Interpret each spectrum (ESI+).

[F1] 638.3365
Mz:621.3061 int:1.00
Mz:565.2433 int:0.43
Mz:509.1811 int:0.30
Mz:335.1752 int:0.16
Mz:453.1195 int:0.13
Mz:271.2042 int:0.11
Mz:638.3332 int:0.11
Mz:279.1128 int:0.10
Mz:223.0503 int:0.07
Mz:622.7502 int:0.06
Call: Best ion formula, uncertain: C33H54NO7P2+. Estimated probability 0.59. Retention time: 4.7 min.
Peak assignments: 638.3332 precursor | 621.3061 C33H51O7P2+ loss of NH3 | 453.1195 C21H27O7P2+ | 271.2042 C19H27O+
Structure candidates for C33H50O7P2 [M+NH4]+, most likely first: CC(C)(C)c1ccc(OP2OCC3(CO2)COP(=O)(Oc2ccc(C(C)(C)C)cc2C(C)(C)C)OC3)c(C(C)(C)C)c1 (0.39) | none of these (0.61)

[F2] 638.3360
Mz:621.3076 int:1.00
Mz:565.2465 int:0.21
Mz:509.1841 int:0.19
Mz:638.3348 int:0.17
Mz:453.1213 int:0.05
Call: Best ion formula, uncertain: C33H54NO7P2+. Estimated probability 0.59. Retention time: 4.9 min.
Peak assignments: 638.3348 precursor | 621.3076 C33H51O7P2+ loss of NH3 | 565.2465 C29H43O7P2+ loss of C4H11N | 509.1841 C25H35O7P2+ | 453.1213 C21H27O7P2+
Structure candidates for C33H50O7P2 [M+NH4]+, most likely first: CC(C)(C)c1ccc(OP2OCC3(CO2)COP(=O)(Oc2ccc(C(C)(C)C)cc2C(C)(C)C)OC3)c(C(C)(C)C)c1 (0.39) | none of these (0.61)

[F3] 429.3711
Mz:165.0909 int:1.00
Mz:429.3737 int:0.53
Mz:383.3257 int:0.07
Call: Ion formula C29H49O2+; adduct and structure open. This scan alone may not settle the call. Estimated probability 0.91. Retention time: 5.0 min.
Peak assignments: 429.3737 precursor | 165.0909 C10H13O2+

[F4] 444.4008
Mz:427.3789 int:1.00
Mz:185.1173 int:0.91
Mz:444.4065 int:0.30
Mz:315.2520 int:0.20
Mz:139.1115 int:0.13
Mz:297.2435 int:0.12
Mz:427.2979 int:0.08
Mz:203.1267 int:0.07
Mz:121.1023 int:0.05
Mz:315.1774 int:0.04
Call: Best ion formula, uncertain: C26H54NO4+. This ion alone may not settle the call. Estimated probability 0.52. Retention time: 5.4 min.
Peak assignments: 444.4065 precursor | 427.3789 C26H51O4+ loss of NH3 | 315.2520 C18H35O4+ | 203.1267 C10H19O4+ | 185.1173 C10H17O3+ | 139.1115 C9H15O+ | 121.1023 C9H13+

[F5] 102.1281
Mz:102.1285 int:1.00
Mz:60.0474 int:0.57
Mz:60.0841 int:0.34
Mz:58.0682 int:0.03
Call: Best ion formula, uncertain: C6H16N+. Retention time: 5.6 min.

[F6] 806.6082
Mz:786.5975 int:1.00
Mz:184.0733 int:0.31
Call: Best ion formula, uncertain: C47H85NO7P+. This scan alone may not settle the call. Retention time: 6.8 min.

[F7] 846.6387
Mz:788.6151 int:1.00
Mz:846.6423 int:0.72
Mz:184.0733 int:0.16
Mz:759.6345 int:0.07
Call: Best ion formula, uncertain: C50H89NO7P+. This scan alone may not settle the call. Retention time: 7.1 min.

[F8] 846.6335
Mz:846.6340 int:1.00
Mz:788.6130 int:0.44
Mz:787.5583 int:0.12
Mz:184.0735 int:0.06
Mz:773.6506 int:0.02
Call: Ion C48H90NNaO7P+, likely [M+Na]+ of C48H90NO7P; structure open. Likely class: Glycerophospholipids. Estimated probability 0.88. Retention time: 7.4 min.
Peak assignments: 846.6340 precursor | 788.6130 C48H85O6P+• | 787.5583 C45H81NaO7P+ loss of C3H9N

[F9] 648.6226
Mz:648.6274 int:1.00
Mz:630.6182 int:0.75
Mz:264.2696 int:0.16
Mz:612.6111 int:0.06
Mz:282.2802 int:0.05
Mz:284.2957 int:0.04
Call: A weak lead: Cer 42:2;O2, C42H81NO3, [M+H]+. Estimated probability 0.55. Retention time: 8.3 min.
Peak assignments: 648.6274 precursor | 630.6182 C42H80NO2+ loss of H2O | 612.6111 C42H78NO+ loss of 2 H2O | 284.2957 C18H38NO+ | 282.2802 C18H36NO+ | 264.2696 C18H34N+

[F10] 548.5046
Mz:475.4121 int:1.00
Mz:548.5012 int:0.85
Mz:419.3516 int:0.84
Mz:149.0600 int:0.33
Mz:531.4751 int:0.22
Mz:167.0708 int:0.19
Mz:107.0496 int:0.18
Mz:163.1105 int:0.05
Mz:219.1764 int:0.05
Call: [M+NH4]+ of C35H62O3; probably Irganox 1076, CCCCCCCCCCCCCCCCCCOC(=O)CCc1cc(C(C)(C)C)c(O)c(C(C)(C)C)c1 or a near isomer. Likely class: Fatty Acyls. Estimated probability 0.87. Retention time: 8.5 min.
Peak assignments: 548.5012 precursor | 531.4751 C35H63O3+ loss of NH3 | 475.4121 C31H55O3+ loss of C4H11N | 419.3516 C27H47O3+ | 167.0708 C9H11O3+ | 149.0600 C9H9O2+ | 107.0496 C7H7O+
Structure candidates for C35H62O3 [M+NH4]+, most likely first: Irganox 1076, CCCCCCCCCCCCCCCCCCOC(=O)CCc1cc(C(C)(C)C)c(O)c(C(C)(C)C)c1 (0.39) | octadecyl 3-(2,3-ditert-butyl-4-hydroxyphenyl)propanoate, CCCCCCCCCCCCCCCCCCOC(=O)CCc1ccc(O)c(C(C)(C)C)c1C(C)(C)C (0.03) | none of these (0.58)

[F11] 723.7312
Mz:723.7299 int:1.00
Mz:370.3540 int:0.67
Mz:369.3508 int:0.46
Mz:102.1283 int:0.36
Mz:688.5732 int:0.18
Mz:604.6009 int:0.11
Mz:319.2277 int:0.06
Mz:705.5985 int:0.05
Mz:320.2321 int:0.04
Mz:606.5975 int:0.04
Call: Small ions: 102.1283 C6H16N+. Tentative formulas, best first: C46H95N2O3+ (63% of fragment height). Retention time: 8.5 min.

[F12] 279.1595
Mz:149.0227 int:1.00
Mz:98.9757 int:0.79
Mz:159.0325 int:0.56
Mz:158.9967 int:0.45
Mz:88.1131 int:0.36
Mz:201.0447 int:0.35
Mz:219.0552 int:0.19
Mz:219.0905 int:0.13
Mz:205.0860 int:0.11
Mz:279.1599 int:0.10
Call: Likely calcium adduct ion: CaC10H27N2O4+. Estimated probability 0.73. Retention time: 8.5 min.

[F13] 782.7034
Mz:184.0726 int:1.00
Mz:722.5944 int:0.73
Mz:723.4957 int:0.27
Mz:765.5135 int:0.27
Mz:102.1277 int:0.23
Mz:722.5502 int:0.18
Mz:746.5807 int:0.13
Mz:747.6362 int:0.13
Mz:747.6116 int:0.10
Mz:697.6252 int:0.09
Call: Small ions: 102.1277 C6H16N+. Retention time: 8.6 min.

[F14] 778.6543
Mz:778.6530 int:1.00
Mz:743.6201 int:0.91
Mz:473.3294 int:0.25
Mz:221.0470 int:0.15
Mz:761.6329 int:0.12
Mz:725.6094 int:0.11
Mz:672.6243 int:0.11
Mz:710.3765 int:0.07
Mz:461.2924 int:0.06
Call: Neutral losses: NH3 to 761.6329, H2O + NH3 to 743.6201. Retention time: 8.9 min.

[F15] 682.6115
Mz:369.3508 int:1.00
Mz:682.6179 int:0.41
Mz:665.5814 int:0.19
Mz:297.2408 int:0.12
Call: Probably CE 18:2;O, C45H76O3, as [M+NH4]+. This scan alone may not settle the call. Estimated probability 0.75. Retention time: 9.6 min.
Peak assignments: 682.6179 precursor | 369.3508 C27H45+ | 297.2408 C18H33O3+

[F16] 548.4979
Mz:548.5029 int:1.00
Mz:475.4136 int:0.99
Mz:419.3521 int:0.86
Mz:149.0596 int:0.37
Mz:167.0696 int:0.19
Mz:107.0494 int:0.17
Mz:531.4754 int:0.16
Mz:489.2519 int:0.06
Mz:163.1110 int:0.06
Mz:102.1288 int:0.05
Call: [M+NH4]+ of C35H62O3; probably Irganox 1076, CCCCCCCCCCCCCCCCCCOC(=O)CCc1cc(C(C)(C)C)c(O)c(C(C)(C)C)c1 or a near isomer. Likely class: Fatty Acyls. Estimated probability 0.87. Retention time: 15.3 min.
Peak assignments: 548.5029 precursor | 531.4754 C35H63O3+ loss of NH3 | 475.4136 C31H55O3+ loss of C4H11N | 419.3521 C27H47O3+ | 167.0696 C9H11O3+ | 163.1110 C11H15O+ | 149.0596 C9H9O2+ | 107.0494 C7H7O+
Structure candidates for C35H62O3 [M+NH4]+, most likely first: Irganox 1076, CCCCCCCCCCCCCCCCCCOC(=O)CCc1cc(C(C)(C)C)c(O)c(C(C)(C)C)c1 (0.43) | octadecyl 3-(2,3-ditert-butyl-4-hydroxyphenyl)propanoate, CCCCCCCCCCCCCCCCCCOC(=O)CCc1ccc(O)c(C(C)(C)C)c1C(C)(C)C (0.03) | none of these (0.54)

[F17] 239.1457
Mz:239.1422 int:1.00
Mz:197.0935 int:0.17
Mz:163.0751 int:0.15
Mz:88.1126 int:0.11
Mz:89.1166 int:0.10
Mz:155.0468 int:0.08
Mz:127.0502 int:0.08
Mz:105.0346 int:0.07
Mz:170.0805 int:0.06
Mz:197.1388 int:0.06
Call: No annotation. Retention time: 17.8 min.

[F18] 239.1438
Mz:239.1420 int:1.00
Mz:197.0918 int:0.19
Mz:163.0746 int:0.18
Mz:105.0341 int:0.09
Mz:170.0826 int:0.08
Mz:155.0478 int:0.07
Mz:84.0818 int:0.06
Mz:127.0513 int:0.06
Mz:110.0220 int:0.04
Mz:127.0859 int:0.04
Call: Unknown. Retention time: 18.0 min.

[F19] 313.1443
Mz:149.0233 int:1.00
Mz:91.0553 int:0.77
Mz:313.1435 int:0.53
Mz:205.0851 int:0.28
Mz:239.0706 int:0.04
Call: [M+H]+ of C19H20O4; probably Benzyl butyl phthalate, CCCCOC(=O)c1ccccc1C(=O)OCc1ccccc1 or a near isomer. Likely class: Benzene and substituted derivatives. Estimated probability 0.81. Retention time: 18.2 min.
Peak assignments: 313.1435 precursor | 239.0706 C15H11O3+ loss of C4H10O | 205.0851 C12H13O3+ | 149.0233 C8H5O3+ | 91.0553 C7H7+
Structure candidates for C19H20O4 [M+H]+, most likely first: Benzyl butyl phthalate, CCCCOC(=O)c1ccccc1C(=O)OCc1ccccc1 (0.45) | none of these (0.55)

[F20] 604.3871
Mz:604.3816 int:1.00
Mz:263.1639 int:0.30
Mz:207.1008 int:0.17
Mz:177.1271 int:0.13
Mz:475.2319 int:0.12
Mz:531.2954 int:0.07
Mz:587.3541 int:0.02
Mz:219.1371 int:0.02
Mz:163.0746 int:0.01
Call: [M+NH4]+ of C34H50O8; best candidate, uncertain: Cc1cc(CCC(=O)OCCOCCOCCOC(=O)CCc2cc(C)c(O)c(C(C)(C)C)c2)cc(C(C)(C)C)c1O. Likely class: Benzene and substituted derivatives. Estimated probability 0.68. Retention time: 18.9 min.
Peak assignments: 604.3816 precursor | 587.3541 C34H51O8+ loss of NH3 | 531.2954 C30H43O8+ loss of C4H11N | 475.2319 C26H35O8+ | 263.1639 C16H23O3+ | 219.1371 C14H19O2+ | 207.1008 C12H15O3+ | 177.1271 C12H17O+ | 163.0746 C10H11O2+
Structure candidates for C34H50O8 [M+NH4]+, most likely first: Cc1cc(CCC(=O)OCCOCCOCCOC(=O)CCc2cc(C)c(O)c(C(C)(C)C)c2)cc(C(C)(C)C)c1O (0.68) | Cc1cc(O)c(C(C)(C)C)cc1CCC(=O)OCCOCCOCCOC(=O)CCc1cc(C(C)(C)C)c(O)cc1C (0.05) | none of these (0.27)

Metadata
Species: Homo sapiens
Study design: Plasma untargeted metabolomics and lipidomics of scleroderma patients at low or high risk of pulmonary arterial hypertension (PAH) compared with healthy controls. High-risk patients underwent catheterization and were classed as normal, borderline or PAH. Blood was drawn at rest and at peak exercise.
Run details: method: reversed-phase LC-MS, positive mode, QTOF; clinical group: scleroderma with PAH; material: plasma; treatment: peak exercise
Project: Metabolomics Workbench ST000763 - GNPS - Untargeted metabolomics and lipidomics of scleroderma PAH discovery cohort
Keywords: Metabolomics Workbench, ST000763, MS analysis
Accession: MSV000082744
